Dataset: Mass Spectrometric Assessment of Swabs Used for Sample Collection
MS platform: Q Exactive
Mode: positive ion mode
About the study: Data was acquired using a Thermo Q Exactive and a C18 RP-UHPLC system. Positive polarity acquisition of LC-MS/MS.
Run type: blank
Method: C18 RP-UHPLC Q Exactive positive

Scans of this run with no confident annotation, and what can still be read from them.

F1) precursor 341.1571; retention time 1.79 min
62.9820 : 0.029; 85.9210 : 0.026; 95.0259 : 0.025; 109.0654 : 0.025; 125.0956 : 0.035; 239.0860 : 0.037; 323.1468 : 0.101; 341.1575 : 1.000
Tentative composition C15H26NaO7+. This scan alone may not settle the call. (p = 0.73).
Assigned peaks: 109.0654 C7H9O+; 323.1468 C15H24NaO6+ loss of H2O; 341.1575 precursor

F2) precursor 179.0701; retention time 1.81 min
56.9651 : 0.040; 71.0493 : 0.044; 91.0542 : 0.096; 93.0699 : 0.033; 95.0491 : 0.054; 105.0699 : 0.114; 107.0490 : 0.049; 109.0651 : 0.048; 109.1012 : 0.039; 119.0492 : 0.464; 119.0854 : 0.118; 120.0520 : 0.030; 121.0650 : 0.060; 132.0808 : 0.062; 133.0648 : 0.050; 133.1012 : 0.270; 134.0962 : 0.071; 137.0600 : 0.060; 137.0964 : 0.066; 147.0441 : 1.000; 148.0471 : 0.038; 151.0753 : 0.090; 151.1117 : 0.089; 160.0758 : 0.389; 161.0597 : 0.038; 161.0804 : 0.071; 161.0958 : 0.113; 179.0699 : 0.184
[M+H]+ of C10H10O3; a weak lead is Methyl 4-hydroxycinnamate, COC(=O)C=Cc1ccc(O)cc1 or something close to it. (p = 0.53).
Possible structures for C10H10O3 [M+H]+ (probability): Methyl 4-hydroxycinnamate, COC(=O)C=Cc1ccc(O)cc1: 0.39; Coniferyl aldehyde, COc1cc(C=CC=O)ccc1O: 0.07; none of these: 0.54
Assigned peaks: 71.0493 C4H7O+; 91.0542 C7H7+ loss of C3H4O3; 95.0491 C6H7O+ loss of C4H4O2; 105.0699 C8H9+ loss of C2H2O3; 107.0490 C7H7O+ loss of C3H4O2; 109.0651 C7H9O+ loss of C3H2O2; 119.0492 C8H7O+ loss of C2H4O2; 121.0650 C8H9O+ loss of C2H2O2; 133.0648 C9H9O+ loss of CH2O2; 137.0600 C8H9O2+ loss of C2H2O; 147.0441 C9H7O2+ loss of CH4O; 151.0753 C9H11O2+ loss of CO; 179.0699 precursor

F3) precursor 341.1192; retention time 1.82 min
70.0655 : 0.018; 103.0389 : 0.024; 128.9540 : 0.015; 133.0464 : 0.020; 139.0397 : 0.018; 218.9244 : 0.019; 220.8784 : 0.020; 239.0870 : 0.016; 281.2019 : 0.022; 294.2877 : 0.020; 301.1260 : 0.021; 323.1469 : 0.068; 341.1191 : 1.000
Low-mass fragments fit 139.0397 C7H7O3+, 103.0389 C4H7O3+, 70.0655 C4H8N+.

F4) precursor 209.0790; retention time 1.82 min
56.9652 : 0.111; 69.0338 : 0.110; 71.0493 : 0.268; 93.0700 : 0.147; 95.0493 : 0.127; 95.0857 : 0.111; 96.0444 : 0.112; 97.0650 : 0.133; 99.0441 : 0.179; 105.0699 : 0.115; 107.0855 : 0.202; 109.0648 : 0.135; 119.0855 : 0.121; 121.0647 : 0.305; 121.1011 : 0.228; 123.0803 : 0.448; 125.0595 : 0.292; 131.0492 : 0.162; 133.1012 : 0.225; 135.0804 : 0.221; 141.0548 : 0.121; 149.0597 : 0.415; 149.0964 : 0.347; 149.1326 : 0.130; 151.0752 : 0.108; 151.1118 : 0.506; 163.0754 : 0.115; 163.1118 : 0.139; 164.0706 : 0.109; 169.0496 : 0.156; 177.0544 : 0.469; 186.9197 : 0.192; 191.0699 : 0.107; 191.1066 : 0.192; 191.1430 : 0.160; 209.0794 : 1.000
Mass differences fit H2O to 191.0699. Low-mass fragments fit 141.0548 C7H9O3+, 133.1012 C10H13+, 121.1011 C9H13+, 119.0855 C9H11+, 109.0648 C7H9O+, 107.0855 C8H11+, 105.0699 C8H9+, 99.0441 C5H7O2+, 97.0650 C6H9O+, 95.0857 C7H11+, 95.0493 C6H7O+, 93.0700 C7H9+, 71.0493 C4H7O+, 69.0338 C4H5O+.

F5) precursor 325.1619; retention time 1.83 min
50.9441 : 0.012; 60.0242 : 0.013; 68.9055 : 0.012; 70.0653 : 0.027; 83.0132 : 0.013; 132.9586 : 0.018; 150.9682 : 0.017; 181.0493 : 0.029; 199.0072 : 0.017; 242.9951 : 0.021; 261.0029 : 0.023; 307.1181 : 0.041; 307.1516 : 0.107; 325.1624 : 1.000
Mass differences fit H2O to 307.1516. Low-mass fragments fit 83.0132 C4H3O2+, 70.0653 C4H8N+.

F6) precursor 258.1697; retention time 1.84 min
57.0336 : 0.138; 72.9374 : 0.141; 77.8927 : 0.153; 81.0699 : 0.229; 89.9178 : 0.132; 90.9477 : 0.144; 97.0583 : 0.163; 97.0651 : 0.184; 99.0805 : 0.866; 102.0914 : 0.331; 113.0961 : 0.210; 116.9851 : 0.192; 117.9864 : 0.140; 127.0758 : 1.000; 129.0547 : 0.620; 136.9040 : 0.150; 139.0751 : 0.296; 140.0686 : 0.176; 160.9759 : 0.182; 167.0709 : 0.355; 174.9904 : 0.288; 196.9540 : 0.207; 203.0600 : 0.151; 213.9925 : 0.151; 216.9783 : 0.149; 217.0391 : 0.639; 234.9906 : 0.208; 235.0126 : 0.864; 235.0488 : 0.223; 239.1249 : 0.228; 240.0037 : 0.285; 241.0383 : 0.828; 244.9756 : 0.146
Tentative composition C13H24NO4+.

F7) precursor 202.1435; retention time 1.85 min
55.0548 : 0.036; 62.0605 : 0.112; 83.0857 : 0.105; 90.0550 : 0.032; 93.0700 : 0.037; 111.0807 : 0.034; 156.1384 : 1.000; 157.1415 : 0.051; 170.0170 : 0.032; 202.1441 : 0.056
Likely formula C10H19NO3 ([M+H]+, ion C10H20NO3+). Class: Carboxylic acids and derivatives. This scan alone may not settle the call. (p = 0.90).
Assigned peaks: 62.0605 C2H8NO+; 83.0857 C6H11+; 156.1384 C9H18NO+ loss of CH2O2; 202.1441 precursor

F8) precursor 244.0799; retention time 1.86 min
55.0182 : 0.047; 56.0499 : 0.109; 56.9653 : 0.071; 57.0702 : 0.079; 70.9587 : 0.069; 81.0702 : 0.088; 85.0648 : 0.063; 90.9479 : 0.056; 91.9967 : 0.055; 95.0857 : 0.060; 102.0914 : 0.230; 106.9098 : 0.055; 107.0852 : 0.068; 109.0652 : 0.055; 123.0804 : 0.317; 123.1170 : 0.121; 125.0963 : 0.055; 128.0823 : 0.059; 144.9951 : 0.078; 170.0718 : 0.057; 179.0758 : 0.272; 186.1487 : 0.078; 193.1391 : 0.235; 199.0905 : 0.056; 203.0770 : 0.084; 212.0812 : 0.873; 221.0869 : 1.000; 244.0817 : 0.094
Low-mass fragments fit 102.0914 C5H12NO+, 85.0648 C5H9O+, 81.0702 C6H9+, 57.0702 C4H9+, 56.0499 C3H6N+.

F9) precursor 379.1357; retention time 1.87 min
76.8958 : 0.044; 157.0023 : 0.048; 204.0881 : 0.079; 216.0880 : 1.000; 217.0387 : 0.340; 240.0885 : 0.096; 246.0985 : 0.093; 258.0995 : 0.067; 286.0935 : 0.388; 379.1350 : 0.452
Likely formula C15H18N6O6 ([M+H]+, ion C15H19N6O6+). This scan alone may not settle the call. (p = 0.85).
Possible structures for C15H18N6O6 [M+H]+ (probability): COC(=O)NC(C(=O)O)C(O)Cc1c(C)nc2n(C)c3nc[nH]c3c(=O)n12 (in silico): 0.18; none of these: 0.82
Assigned peaks: 204.0881 C9H10N5O+; 216.0880 C10H10N5O+; 240.0885 C12H10N5O+; 258.0995 C12H12N5O2+; 286.0935 C13H12N5O3+ loss of C2H7NO3; 379.1350 precursor

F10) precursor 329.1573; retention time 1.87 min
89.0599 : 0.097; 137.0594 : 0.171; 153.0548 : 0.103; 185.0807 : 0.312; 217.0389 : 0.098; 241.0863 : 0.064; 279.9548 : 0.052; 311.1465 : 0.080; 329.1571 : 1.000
Tentative composition C14H26NaO7+. (p = 0.69).
Assigned peaks: 89.0599 C4H9O2+; 137.0594 C8H9O2+; 153.0548 C8H9O3+; 185.0807 C9H13O4+; 311.1465 C14H24NaO6+ loss of H2O; 329.1571 precursor

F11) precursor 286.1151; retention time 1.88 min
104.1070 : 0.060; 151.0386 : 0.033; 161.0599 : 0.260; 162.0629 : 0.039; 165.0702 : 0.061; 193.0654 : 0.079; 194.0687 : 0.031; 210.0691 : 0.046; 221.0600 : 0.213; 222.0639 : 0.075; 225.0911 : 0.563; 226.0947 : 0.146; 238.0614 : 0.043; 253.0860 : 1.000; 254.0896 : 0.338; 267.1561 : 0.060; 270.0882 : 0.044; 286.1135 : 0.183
Tentative composition C17H17O4+. The selected precursor is its M+1 isotope peak. (p = 0.57)

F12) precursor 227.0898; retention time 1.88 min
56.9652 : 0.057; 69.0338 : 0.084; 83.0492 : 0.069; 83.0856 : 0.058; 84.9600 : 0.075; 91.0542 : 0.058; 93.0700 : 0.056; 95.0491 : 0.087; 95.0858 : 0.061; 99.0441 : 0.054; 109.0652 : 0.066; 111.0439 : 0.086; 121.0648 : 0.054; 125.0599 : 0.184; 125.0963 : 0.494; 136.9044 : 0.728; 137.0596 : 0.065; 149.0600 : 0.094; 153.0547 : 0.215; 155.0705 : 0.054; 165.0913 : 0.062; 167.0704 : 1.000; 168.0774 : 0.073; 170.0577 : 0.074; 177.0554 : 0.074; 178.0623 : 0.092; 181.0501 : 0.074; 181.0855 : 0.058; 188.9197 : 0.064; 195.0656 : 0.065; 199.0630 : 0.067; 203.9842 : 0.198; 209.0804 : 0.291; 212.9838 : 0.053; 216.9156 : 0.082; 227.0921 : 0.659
Tentative composition C11H15O5+. This scan alone may not settle the call. (p = 0.83).
Assigned peaks: 69.0338 C4H5O+; 83.0492 C5H7O+; 83.0856 C6H11+; 91.0542 C7H7+; 93.0700 C7H9+; 95.0491 C6H7O+; 95.0858 C7H11+; 99.0441 C5H7O2+; 109.0652 C7H9O+; 111.0439 C6H7O2+; 121.0648 C8H9O+; 125.0599 C7H9O2+; 137.0596 C8H9O2+ loss of C3H6O3; 149.0600 C9H9O2+ loss of C2H6O3; 153.0547 C8H9O3+ loss of C3H6O2; 155.0705 C8H11O3+ loss of C3H4O2; 165.0913 C10H13O2+ loss of CH2O3; 167.0704 C9H11O3+ loss of C2H4O2; 177.0554 C10H9O3+ loss of CH6O2; 181.0501 C9H9O4+ loss of C2H6O; 181.0855 C10H13O3+ loss of CH2O2; 195.0656 C10H11O4+ loss of CH4O; 209.0804 C11H13O4+ loss of H2O; 227.0921 precursor

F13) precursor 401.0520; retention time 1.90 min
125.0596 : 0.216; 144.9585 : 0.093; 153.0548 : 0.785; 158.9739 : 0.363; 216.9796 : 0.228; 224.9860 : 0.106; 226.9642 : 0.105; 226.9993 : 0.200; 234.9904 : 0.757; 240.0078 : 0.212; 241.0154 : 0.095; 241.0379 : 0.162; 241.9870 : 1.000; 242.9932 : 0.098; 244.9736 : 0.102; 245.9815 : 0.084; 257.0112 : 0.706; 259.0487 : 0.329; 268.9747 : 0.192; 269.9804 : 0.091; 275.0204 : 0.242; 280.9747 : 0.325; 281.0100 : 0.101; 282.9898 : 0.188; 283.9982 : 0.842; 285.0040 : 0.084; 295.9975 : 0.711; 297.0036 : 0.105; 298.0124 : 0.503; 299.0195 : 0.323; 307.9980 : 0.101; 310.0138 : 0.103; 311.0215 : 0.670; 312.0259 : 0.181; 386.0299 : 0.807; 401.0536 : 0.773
Reads as metal adduct ion. (p = 0.59)

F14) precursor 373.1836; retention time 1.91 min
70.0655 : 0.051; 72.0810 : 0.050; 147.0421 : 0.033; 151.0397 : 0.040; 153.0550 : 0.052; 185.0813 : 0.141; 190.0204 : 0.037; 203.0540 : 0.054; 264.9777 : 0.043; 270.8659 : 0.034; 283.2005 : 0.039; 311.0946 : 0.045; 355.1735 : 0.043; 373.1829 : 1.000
Mass differences fit H2O to 355.1735. Low-mass fragments fit 153.0550 C8H9O3+, 72.0810 C4H10N+, 70.0655 C4H8N+.

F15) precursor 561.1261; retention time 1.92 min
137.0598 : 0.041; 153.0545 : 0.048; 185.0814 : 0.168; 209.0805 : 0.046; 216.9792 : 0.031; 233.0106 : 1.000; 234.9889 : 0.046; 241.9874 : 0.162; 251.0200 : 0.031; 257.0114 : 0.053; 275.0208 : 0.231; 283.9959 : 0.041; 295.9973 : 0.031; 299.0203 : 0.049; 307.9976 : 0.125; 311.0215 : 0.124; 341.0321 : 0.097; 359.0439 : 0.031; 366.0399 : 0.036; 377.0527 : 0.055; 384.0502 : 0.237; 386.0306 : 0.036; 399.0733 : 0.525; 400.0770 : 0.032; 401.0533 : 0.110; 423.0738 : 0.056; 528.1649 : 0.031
Mass differences fit C6H10O5 to 399.0733. Candidate ion formulas, none certain: C23H29O14S+ (97% of fragment height).

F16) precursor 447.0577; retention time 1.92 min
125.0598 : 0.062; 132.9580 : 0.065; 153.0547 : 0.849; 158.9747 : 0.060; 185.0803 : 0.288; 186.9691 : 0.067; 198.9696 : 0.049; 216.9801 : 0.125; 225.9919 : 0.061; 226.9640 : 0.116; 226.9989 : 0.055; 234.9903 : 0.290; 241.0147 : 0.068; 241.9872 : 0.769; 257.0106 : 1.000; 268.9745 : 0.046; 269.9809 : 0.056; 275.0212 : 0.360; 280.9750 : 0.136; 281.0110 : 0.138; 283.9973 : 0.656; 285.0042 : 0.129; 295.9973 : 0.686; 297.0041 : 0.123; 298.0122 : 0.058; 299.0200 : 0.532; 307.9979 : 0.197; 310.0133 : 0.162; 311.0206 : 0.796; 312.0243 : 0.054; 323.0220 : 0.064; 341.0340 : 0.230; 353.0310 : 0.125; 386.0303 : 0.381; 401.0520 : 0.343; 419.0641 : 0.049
Mass differences fit CH2O2 to 401.0520, C6H10O5 to 285.0042. Low-mass fragments fit 153.0547 C8H9O3+, 125.0598 C7H9O2+. Candidate ion formulas, none certain: C17H19O12S+ (100% of fragment height); C20H16ClN2O8+ (100% of fragment height).
